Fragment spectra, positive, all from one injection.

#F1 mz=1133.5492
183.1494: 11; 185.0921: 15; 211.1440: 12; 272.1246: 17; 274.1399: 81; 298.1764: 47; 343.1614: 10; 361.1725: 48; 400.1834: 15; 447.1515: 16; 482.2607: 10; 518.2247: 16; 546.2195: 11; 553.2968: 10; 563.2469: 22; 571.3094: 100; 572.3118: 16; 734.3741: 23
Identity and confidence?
Formula: undetermined. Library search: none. Observed at 175 s.

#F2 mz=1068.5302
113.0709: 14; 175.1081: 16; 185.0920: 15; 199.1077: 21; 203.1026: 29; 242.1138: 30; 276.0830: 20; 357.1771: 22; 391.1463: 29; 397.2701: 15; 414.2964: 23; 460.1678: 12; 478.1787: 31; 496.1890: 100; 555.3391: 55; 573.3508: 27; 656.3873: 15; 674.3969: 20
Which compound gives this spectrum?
Tentative composition C56H74N7O14+. Another ion of the same compound would help confirm this. Observed at 280 s.
Peaks: m/z 276.0830 C9H14N3O7+; m/z 242.1138 C10H16N3O4+; m/z 203.1026 C8H15N2O4+; m/z 199.1077 C9H15N2O3+; m/z 185.0920 C8H13N2O3+; m/z 175.1081 C7H15N2O3+; m/z 113.0709 C5H9N2O+

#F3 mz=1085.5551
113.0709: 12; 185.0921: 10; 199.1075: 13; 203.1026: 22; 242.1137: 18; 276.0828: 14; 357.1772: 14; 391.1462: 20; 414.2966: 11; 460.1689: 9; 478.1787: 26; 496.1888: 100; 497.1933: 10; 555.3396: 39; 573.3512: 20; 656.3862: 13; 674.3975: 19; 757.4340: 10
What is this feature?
Fragments with one fitting formula: 113.0709 C5H9N2O+. Formula: undetermined. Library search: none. Observed at 281 s.

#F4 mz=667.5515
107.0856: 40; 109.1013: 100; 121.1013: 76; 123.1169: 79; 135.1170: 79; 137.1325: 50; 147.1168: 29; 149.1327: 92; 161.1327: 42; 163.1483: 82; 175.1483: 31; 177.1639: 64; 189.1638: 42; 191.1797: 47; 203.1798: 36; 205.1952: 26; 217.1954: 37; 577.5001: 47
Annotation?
Ranked ion formulas (unconfirmed): C40H75O7+ (96% of fragment height). Top candidate: [M+H]+ of C40H74O7. Assuming C40H75O7+: main product ions: 577.5001 C40H65O2+, 217.1954 C16H25+, 205.1952 C15H25+, 203.1798 C15H23+, 191.1797 C14H23+, 189.1638 C14H21+, 177.1639 C13H21+, 175.1483 C13H19+, 163.1483 C12H19+, 161.1327 C12H17+, 149.1327 C11H17+, 147.1168 C11H15+, 137.1325 C10H17+, 135.1170 C10H15+, 123.1169 C9H15+, 121.1013 C9H13+, 109.1013 C8H13+, 107.0856 C8H11+. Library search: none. Observed at 434 s.

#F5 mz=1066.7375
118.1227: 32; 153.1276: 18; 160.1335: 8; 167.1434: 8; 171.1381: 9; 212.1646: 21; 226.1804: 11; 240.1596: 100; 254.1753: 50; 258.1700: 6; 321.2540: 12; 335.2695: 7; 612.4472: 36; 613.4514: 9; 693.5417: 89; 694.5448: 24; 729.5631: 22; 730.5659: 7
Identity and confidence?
Fragments with one fitting formula: 171.1381 C10H19O2+, 167.1434 C11H19O+, 160.1335 C8H18NO2+, 153.1276 C10H17O+, 118.1227 C6H16NO+. Formula: undetermined. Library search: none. Observed at 507 s.

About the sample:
Source: Variovorax sp. OV084
Acquired on: Q Exactive
Preparation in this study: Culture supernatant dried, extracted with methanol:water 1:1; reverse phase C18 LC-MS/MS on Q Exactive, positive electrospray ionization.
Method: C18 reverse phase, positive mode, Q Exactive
Extract: methanol-water (1:1)
Material: culture supernatant
Strain: Variovorax sp. OV084
Medium: R2A
Data set: Populus trees 153 microbial isolates
Accession: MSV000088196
